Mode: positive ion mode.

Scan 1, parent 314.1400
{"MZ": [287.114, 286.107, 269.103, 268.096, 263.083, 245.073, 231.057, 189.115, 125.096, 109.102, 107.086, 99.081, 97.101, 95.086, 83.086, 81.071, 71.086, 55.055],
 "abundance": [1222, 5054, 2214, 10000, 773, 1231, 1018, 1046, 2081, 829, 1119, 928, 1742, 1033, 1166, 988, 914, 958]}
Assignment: Tentatively Coumarin 314, CCOC(=O)c1cc2cc3c4c(c2oc1=O)CCCN4CCC3 (C18H19NO4, [M+H]+). (p = 0.58). Elutes at 4.6 min.
Structure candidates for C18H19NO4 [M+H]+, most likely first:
0.58 Coumarin 314, CCOC(=O)c1cc2cc3c4c(c2oc1=O)CCCN4CCC3
0.42 not listed
Peaks:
286.107 C16H16NO4+ (C2H4 lost)
268.096 C16H14NO3+ (C2H6O lost)
125.096 C8H13O+
109.102 C8H13+
107.086 C8H11+
99.081 C6H11O+
97.101 C7H13+
95.086 C7H11+
83.086 C6H11+
81.071 C6H9+
71.086 C5H11+
55.055 C4H7+

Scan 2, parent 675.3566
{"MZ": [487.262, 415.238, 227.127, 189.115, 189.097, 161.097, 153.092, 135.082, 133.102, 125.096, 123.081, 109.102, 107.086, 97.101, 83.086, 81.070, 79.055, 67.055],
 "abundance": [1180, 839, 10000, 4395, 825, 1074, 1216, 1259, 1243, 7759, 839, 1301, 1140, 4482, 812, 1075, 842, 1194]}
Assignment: Ion formula probably C33H55O14+. Another ion of the same compound would help confirm this. (p = 0.63). Elutes at 4.6 min.
Peaks:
227.127 C12H19O4+
161.097 C11H13O+
135.082 C9H11O+
133.102 C10H13+
125.096 C8H13O+
123.081 C8H11O+
109.102 C8H13+
107.086 C8H11+
97.101 C7H13+
83.086 C6H11+
81.070 C6H9+
79.055 C6H7+
67.055 C5H7+

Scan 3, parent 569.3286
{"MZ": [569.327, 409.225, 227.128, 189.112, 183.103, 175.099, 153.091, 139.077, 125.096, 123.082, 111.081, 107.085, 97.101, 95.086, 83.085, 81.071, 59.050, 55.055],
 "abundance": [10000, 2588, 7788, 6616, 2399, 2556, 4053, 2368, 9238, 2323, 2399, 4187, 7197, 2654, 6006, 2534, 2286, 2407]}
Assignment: Ion formula probably C28H50NaO10+. Elutes at 4.6 min.
Peaks:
569.327 C28H50NaO10+ precursor
227.128 C12H19O4+
189.112 C9H17O4+
153.091 C9H13O2+
125.096 C8H13O+
123.082 C8H11O+
111.081 C7H11O+
107.085 C8H11+
97.101 C7H13+
95.086 C7H11+
83.085 C6H11+
81.071 C6H9+
59.050 C3H7O+
55.055 C4H7+

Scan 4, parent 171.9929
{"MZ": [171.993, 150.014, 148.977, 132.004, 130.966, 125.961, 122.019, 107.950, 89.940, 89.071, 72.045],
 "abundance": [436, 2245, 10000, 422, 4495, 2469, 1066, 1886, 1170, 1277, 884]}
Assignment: Likely inorganic or metal-containing ion. (p = 0.80). Elutes at 4.7 min.

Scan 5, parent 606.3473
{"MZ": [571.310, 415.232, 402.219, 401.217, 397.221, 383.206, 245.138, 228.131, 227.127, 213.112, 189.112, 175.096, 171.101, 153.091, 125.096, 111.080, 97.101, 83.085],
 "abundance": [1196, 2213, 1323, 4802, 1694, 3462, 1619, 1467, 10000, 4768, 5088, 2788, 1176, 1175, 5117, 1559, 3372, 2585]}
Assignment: Ion formula probably C29H52NO12+. Elutes at 4.7 min.
Peaks:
571.310 C29H47O11+ (H2O + NH3 lost)
415.232 C21H35O8+
401.217 C20H33O8+
397.221 C21H33O7+
383.206 C20H31O7+
245.138 C12H21O5+
227.127 C12H19O4+
213.112 C11H17O4+
189.112 C9H17O4+
175.096 C8H15O4+
171.101 C9H15O3+
153.091 C9H13O2+
125.096 C8H13O+
111.080 C7H11O+
97.101 C7H13+
83.085 C6H11+

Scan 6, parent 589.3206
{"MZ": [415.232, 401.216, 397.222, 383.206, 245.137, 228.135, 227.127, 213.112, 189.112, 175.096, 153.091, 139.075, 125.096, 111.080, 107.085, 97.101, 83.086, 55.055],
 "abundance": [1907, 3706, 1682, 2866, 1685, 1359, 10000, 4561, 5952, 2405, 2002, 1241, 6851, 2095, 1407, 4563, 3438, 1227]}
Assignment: Ion formula probably C29H49O12+. Elutes at 4.7 min.
Peaks:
415.232 C21H35O8+
401.216 C20H33O8+
397.222 C21H33O7+
383.206 C20H31O7+
245.137 C12H21O5+
227.127 C12H19O4+
213.112 C11H17O4+
189.112 C9H17O4+
175.096 C8H15O4+
153.091 C9H13O2+
139.075 C8H11O2+
125.096 C8H13O+
111.080 C7H11O+
107.085 C8H11+
97.101 C7H13+
83.086 C6H11+
55.055 C4H7+

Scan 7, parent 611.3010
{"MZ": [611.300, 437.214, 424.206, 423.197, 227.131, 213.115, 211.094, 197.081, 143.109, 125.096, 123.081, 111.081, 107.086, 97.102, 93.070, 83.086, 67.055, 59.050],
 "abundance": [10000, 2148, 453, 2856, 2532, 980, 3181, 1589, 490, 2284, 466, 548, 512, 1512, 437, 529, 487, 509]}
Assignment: Ion formula probably C29H48NaO12+. Elutes at 4.7 min.
Peaks:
611.300 C29H48NaO12+ precursor
423.197 C20H32NaO8+
211.094 C9H16NaO4+
197.081 C10H13O4+
125.096 C8H13O+
123.081 C8H11O+
111.081 C7H11O+
107.086 C8H11+
97.102 C7H13+
93.070 C7H9+
83.086 C6H11+
67.055 C5H7+
59.050 C3H7O+

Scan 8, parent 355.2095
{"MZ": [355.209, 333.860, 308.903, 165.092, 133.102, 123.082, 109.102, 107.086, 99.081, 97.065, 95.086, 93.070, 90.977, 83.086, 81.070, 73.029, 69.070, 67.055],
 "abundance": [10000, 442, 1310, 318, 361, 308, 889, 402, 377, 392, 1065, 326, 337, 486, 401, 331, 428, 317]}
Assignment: Ion C19H31O6+, likely [M+H]+ of C19H30O6; structure open. A better scan would help confirm this. (p = 0.79). Elutes at 4.7 min.
Peaks:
355.209 C19H31O6+ precursor
165.092 C10H13O2+
133.102 C10H13+
109.102 C8H13+
107.086 C8H11+
99.081 C6H11O+
97.065 C6H9O+
95.086 C7H11+
93.070 C7H9+
83.086 C6H11+
81.070 C6H9+
73.029 C3H5O2+
69.070 C5H9+
67.055 C5H7+

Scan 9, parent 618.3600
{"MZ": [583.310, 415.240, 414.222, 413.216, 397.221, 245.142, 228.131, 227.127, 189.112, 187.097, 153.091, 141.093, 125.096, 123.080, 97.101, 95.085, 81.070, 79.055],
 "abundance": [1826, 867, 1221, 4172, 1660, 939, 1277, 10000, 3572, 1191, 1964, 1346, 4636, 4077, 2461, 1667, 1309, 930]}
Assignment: Small ions: 97.101 C7H13+, 95.085 C7H11+, 81.070 C6H9+, 79.055 C6H7+. Formula: undetermined. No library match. Elutes at 4.7 min.

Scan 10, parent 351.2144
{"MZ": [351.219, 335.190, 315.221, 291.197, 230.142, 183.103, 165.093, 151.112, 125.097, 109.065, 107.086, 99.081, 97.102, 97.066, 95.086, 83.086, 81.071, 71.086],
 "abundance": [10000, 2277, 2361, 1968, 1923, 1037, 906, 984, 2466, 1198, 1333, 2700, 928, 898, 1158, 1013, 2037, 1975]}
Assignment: Ion formula probably C20H31O5+. (p = 0.59). Elutes at 4.7 min.
Peaks:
351.219 C20H31O5+ precursor
291.197 C18H27O3+ (C2H4O2 lost)
151.112 C10H15O+
125.097 C8H13O+
109.065 C7H9O+
107.086 C8H11+
99.081 C6H11O+
97.102 C7H13+
97.066 C6H9O+
95.086 C7H11+
83.086 C6H11+
81.071 C6H9+
71.086 C5H11+

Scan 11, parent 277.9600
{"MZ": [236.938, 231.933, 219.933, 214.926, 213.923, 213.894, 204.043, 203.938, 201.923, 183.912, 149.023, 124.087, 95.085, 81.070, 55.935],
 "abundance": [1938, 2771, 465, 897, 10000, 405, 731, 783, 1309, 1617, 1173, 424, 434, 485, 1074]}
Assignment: Likely inorganic or metal-containing ion. (p = 0.80). Elutes at 4.7 min.

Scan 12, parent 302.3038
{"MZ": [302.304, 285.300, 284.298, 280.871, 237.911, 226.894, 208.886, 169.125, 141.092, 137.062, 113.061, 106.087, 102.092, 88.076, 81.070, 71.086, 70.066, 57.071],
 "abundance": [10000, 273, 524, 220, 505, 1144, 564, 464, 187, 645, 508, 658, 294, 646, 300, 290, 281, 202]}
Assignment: Composition C18H40NO2+; not identified further. Elutes at 4.7 min.

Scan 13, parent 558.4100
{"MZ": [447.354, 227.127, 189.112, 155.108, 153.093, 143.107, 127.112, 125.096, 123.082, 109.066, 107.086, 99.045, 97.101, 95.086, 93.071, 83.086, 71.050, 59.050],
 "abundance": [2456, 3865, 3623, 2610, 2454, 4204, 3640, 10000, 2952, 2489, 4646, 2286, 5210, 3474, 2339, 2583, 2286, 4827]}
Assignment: Small ions: 123.082 C8H11O+, 109.066 C7H9O+, 107.086 C8H11+, 99.045 C5H7O2+, 97.101 C7H13+, 95.086 C7H11+, 93.071 C7H9+, 83.086 C6H11+, 71.050 C4H7O+, 59.050 C3H7O+. Formula: undetermined. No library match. Elutes at 4.7 min.

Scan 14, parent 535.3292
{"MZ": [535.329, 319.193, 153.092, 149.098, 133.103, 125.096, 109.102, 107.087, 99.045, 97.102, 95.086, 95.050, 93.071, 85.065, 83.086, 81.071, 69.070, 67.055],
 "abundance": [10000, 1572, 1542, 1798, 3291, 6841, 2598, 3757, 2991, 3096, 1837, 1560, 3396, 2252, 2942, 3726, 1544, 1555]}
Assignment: Small ions: 109.102 C8H13+, 107.087 C8H11+, 99.045 C5H7O2+, 97.102 C7H13+, 95.086 C7H11+, 93.071 C7H9+, 83.086 C6H11+, 81.071 C6H9+, 69.070 C5H9+, 67.055 C5H7+. Formula: undetermined. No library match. Elutes at 4.7 min.

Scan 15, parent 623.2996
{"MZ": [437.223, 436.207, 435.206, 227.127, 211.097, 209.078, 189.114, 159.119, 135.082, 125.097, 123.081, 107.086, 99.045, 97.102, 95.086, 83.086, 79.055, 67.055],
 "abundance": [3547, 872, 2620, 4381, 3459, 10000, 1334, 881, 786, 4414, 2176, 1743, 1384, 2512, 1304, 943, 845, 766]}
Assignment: Ion C30H48NaO12+, likely [M+Na]+ of C30H48O12; structure open. Another ion of the same compound would help confirm this. (p = 0.83). Elutes at 4.7 min.
Peaks:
211.097 C11H15O4+
209.078 C9H14NaO4+
123.081 C8H11O+
107.086 C8H11+
99.045 C5H7O2+
97.102 C7H13+
95.086 C7H11+
83.086 C6H11+
79.055 C6H7+
67.055 C5H7+

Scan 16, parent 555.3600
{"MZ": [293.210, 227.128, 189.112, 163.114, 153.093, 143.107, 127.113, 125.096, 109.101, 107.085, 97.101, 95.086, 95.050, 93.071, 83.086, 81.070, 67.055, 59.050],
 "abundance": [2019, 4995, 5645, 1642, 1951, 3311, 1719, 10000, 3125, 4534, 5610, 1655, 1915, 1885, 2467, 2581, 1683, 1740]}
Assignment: Small ions: 109.101 C8H13+, 107.085 C8H11+, 97.101 C7H13+, 95.086 C7H11+, 95.050 C6H7O+, 93.071 C7H9+, 83.086 C6H11+, 81.070 C6H9+, 67.055 C5H7+, 59.050 C3H7O+. Formula: undetermined. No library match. Elutes at 4.7 min.

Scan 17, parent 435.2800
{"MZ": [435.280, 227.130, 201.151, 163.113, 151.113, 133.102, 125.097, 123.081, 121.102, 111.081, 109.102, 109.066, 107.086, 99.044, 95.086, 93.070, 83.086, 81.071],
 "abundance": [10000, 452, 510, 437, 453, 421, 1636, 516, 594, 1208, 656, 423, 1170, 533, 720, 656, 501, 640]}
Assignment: Small ions: 125.097 C8H13O+, 123.081 C8H11O+, 121.102 C9H13+, 111.081 C7H11O+, 109.102 C8H13+, 109.066 C7H9O+, 107.086 C8H11+, 95.086 C7H11+, 93.070 C7H9+, 83.086 C6H11+, 81.071 C6H9+. Formula: undetermined. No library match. Elutes at 4.7 min.

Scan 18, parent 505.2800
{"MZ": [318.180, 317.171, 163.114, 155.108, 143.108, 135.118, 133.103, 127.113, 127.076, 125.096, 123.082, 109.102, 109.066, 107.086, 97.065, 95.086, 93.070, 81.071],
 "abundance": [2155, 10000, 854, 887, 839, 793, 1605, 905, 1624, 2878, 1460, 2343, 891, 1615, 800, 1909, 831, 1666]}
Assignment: Small ions: 127.113 C8H15O+, 127.076 C7H11O2+, 123.082 C8H11O+, 109.102 C8H13+, 109.066 C7H9O+, 107.086 C8H11+, 97.065 C6H9O+, 95.086 C7H11+, 93.070 C7H9+, 81.071 C6H9+. Formula: undetermined. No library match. Elutes at 4.7 min.

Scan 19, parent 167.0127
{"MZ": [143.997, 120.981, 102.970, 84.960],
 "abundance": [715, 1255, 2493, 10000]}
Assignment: Likely inorganic or metal-containing ion. (p = 0.80). Elutes at 4.7 min.

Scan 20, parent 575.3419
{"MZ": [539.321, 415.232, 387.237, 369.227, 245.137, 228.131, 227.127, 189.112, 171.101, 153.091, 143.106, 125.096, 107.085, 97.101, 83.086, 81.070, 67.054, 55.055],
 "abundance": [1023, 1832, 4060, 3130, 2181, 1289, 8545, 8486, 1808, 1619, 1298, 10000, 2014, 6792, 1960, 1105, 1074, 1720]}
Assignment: Ion formula probably C29H51O11+. Elutes at 4.7 min.
Peaks:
539.321 C29H47O9+ (2 H2O lost)
415.232 C21H35O8+
387.237 C20H35O7+
369.227 C20H33O6+
245.137 C12H21O5+
227.127 C12H19O4+
189.112 C9H17O4+
171.101 C9H15O3+
153.091 C9H13O2+
143.106 C8H15O2+
125.096 C8H13O+
107.085 C8H11+
97.101 C7H13+
83.086 C6H11+
81.070 C6H9+
67.054 C5H7+
55.055 C4H7+

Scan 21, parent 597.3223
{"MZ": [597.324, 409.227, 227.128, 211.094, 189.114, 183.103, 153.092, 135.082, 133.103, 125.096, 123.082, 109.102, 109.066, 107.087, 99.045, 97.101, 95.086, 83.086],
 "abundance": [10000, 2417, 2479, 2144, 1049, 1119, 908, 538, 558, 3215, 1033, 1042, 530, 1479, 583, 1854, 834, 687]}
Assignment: Ion formula probably C29H50NaO11+. Elutes at 4.7 min.
Peaks:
597.324 C29H50NaO11+ precursor
227.128 C12H19O4+
211.094 C9H16NaO4+
183.103 C10H15O3+
135.082 C9H11O+
125.096 C8H13O+
123.082 C8H11O+
109.102 C8H13+
109.066 C7H9O+
107.087 C8H11+
99.045 C5H7O2+
97.101 C7H13+
95.086 C7H11+
83.086 C6H11+

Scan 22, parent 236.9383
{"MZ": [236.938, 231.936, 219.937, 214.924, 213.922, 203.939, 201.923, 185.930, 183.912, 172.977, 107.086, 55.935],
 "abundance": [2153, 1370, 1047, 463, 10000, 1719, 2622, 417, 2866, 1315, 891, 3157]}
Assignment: Likely inorganic or metal-containing ion. (p = 0.80). Elutes at 4.8 min.

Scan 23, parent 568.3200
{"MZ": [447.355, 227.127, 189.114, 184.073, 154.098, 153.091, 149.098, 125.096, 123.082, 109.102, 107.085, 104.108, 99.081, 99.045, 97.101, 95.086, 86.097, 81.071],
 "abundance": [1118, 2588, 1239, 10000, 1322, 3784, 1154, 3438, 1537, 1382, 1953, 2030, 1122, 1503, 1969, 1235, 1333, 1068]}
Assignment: Tentatively the lipid PC 18:1;O2 (C26H50NO10P, [M+H]+). A better scan would help confirm this. (p = 0.64). Elutes at 4.8 min.
Peaks:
227.127 C12H19O4+
184.073 C5H15NO4P+
153.091 C9H13O2+
125.096 C8H13O+
123.082 C8H11O+
109.102 C8H13+
107.085 C8H11+
104.108 C5H14NO+
99.081 C6H11O+
99.045 C5H7O2+
97.101 C7H13+
95.086 C7H11+
86.097 C5H12N+
81.071 C6H9+

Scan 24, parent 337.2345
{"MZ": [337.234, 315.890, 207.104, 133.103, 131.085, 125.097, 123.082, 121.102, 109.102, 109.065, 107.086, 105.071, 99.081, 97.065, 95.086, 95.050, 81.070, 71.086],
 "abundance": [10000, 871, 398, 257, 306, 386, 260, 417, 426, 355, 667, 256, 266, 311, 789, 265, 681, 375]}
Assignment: Small ions: 131.085 C10H11+, 125.097 C8H13O+, 123.082 C8H11O+, 121.102 C9H13+, 109.102 C8H13+, 109.065 C7H9O+, 107.086 C8H11+, 105.071 C8H9+, 99.081 C6H11O+, 95.086 C7H11+, 81.070 C6H9+, 71.086 C5H11+. Formula: undetermined. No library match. Elutes at 4.8 min.

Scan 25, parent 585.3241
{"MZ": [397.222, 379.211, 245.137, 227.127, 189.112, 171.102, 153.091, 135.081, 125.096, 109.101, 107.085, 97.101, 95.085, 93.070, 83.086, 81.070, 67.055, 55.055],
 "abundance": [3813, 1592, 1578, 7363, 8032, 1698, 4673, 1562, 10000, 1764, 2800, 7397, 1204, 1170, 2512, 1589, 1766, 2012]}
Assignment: Ion formula probably C30H49O11+. Elutes at 4.8 min.
Peaks:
397.222 C21H33O7+
379.211 C21H31O6+
245.137 C12H21O5+
227.127 C12H19O4+
189.112 C9H17O4+
171.102 C9H15O3+
153.091 C9H13O2+
135.081 C9H11O+
125.096 C8H13O+
109.101 C8H13+
107.085 C8H11+
97.101 C7H13+
95.085 C7H11+
93.070 C7H9+
83.086 C6H11+
81.070 C6H9+
67.055 C5H7+
55.055 C4H7+

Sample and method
Species: Homo sapiens
MS platform: Q Exactive
Preparation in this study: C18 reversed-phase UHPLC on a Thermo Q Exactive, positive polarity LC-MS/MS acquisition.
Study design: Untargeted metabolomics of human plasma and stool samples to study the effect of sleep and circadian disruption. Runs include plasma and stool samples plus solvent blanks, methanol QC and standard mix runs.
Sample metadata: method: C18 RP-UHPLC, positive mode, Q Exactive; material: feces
Data set: ONR HumanStudy
Accession: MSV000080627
